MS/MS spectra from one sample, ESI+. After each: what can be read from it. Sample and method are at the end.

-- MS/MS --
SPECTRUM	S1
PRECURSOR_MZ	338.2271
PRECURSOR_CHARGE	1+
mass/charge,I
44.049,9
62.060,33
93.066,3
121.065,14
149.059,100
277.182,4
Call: By mass alone: 62.060 C2H8NO+, 44.049 C2H6N+. Formula candidates: C16H37NO2PS+ (score 0.18, explains 81%). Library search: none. RT 5.4 min.

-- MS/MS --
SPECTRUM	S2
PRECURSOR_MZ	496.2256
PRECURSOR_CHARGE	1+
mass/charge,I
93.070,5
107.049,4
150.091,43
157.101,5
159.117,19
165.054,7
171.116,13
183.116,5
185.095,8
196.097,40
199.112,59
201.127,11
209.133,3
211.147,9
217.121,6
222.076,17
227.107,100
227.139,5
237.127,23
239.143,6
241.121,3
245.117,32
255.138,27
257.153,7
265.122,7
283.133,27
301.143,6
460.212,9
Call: By mass alone: 171.116 C13H15+, 159.117 C12H15+, 93.070 C7H9+. No formula scored well. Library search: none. RT 5.4 min.

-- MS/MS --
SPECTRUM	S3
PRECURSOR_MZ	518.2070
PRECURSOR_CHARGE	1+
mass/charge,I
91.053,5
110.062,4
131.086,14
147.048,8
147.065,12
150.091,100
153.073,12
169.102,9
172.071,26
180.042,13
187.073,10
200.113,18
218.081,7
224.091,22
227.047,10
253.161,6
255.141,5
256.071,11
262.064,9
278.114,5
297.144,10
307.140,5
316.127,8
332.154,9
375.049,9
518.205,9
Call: By mass alone: 169.102 C13H13+, 131.086 C10H11+. No formula scored well. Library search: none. RT 5.4 min.

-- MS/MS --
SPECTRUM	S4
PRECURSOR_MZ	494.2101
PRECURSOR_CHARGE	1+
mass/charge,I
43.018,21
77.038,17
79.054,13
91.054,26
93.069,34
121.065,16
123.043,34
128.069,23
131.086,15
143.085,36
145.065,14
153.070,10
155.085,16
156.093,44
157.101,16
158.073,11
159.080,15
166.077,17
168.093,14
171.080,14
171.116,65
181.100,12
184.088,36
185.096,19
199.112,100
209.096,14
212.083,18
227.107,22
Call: By mass alone: 171.116 C13H15+, 157.101 C12H13+, 155.085 C12H11+, 143.085 C11H11+, 131.086 C10H11+, 93.069 C7H9+, 91.054 C7H7+, 79.054 C6H7+, 77.038 C6H5+, 43.018 C2H3O+. No formula scored well. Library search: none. RT 5.4 min.

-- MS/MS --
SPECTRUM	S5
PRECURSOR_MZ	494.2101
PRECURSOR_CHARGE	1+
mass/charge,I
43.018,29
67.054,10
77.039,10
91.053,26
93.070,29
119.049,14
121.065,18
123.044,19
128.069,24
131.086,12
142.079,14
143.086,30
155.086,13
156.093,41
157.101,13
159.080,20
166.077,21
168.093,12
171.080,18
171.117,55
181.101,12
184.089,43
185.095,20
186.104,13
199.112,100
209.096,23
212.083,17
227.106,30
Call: By mass alone: 171.117 C13H15+, 157.101 C12H13+, 155.086 C12H11+, 143.086 C11H11+, 131.086 C10H11+, 123.044 C7H7O2+, 93.070 C7H9+, 91.053 C7H7+, 77.039 C6H5+, 67.054 C5H7+, 43.018 C2H3O+. No formula scored well. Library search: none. RT 5.4 min.

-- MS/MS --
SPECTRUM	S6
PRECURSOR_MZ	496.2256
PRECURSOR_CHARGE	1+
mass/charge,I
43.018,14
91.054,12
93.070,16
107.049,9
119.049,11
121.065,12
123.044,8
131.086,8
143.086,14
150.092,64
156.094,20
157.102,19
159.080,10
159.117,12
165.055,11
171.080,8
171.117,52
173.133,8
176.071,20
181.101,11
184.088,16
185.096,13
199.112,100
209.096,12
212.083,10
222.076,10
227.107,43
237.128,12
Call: By mass alone: 173.133 C13H17+, 171.117 C13H15+, 159.117 C12H15+, 157.102 C12H13+, 150.092 C9H12NO+, 143.086 C11H11+, 131.086 C10H11+, 93.070 C7H9+, 91.054 C7H7+, 43.018 C2H3O+. No formula scored well. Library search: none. RT 5.4 min.

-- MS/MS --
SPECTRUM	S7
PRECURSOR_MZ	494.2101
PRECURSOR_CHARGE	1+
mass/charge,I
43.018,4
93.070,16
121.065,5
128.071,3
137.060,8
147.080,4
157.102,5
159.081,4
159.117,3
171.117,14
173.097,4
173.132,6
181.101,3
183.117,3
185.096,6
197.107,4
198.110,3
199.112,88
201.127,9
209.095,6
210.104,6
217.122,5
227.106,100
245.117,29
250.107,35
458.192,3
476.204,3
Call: By mass alone: 173.132 C13H17+, 171.117 C13H15+, 93.070 C7H9+. No formula scored well. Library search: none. RT 5.4 min.

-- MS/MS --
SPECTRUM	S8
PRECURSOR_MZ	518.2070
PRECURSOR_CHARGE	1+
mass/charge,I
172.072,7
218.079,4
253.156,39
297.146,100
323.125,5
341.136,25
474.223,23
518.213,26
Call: Formula candidates: C23H38NO8P2+ (score 0.08, explains 89%). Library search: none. RT 5.4 min.

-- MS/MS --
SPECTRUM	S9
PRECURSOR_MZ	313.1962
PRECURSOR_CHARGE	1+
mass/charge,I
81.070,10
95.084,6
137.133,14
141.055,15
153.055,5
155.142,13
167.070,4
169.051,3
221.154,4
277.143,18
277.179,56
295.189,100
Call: By mass alone: 137.133 C10H17+, 81.070 C6H9+. No formula scored well. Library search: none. RT 5.4 min.

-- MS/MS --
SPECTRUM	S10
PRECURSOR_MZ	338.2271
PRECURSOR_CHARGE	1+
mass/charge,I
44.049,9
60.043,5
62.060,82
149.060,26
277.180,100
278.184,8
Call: By mass alone: 62.060 C2H8NO+, 60.043 C2H6NO+, 44.049 C2H6N+. No formula scored well. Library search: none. RT 5.3 min.

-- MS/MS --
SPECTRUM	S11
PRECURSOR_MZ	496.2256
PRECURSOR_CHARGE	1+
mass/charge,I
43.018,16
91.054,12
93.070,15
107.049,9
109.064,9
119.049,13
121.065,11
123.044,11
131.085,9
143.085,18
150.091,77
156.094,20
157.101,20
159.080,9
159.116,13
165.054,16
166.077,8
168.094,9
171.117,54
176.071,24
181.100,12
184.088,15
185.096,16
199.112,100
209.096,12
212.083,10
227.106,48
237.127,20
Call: By mass alone: 171.117 C13H15+, 159.116 C12H15+, 157.101 C12H13+, 143.085 C11H11+, 131.085 C10H11+, 93.070 C7H9+, 91.054 C7H7+, 43.018 C2H3O+. No formula scored well. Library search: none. RT 5.4 min.

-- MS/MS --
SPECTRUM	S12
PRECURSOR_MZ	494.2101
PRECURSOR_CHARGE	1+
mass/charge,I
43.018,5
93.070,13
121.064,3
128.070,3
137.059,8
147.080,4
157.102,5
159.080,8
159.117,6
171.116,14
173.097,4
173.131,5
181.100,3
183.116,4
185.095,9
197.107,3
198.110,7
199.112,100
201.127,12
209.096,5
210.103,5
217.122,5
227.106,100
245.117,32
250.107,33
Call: By mass alone: 171.116 C13H15+, 159.117 C12H15+, 93.070 C7H9+. No formula scored well. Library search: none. RT 5.4 min.

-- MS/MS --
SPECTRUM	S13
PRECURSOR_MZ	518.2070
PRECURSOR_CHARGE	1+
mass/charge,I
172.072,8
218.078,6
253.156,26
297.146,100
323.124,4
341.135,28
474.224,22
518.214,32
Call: Formula candidates: C23H38NO8P2+ (score 0.14, explains 95%). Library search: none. RT 5.4 min.

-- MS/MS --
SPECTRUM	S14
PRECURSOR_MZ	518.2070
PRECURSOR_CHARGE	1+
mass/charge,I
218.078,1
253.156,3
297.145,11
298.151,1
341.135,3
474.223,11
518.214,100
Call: Formula candidates: C23H38NO8P2+ (score 0.14, explains 100%). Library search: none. RT 5.4 min.

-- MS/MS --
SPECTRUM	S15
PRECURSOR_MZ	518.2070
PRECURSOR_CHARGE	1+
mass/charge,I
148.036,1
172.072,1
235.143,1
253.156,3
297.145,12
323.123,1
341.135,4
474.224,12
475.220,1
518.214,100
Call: Tentative composition C28H31NNaO7+. The selected precursor is its M+2 isotope peak. Confidence 0.55. RT 5.4 min.

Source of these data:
Organism or sample type: Penicillium atrosanguineum
Acquired on: 6545 Q-TOF LC/MS
Preparation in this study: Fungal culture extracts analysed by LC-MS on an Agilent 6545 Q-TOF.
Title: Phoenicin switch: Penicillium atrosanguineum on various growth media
Keywords: Penicillium, atrosanguineum, carbon-sources
MassIVE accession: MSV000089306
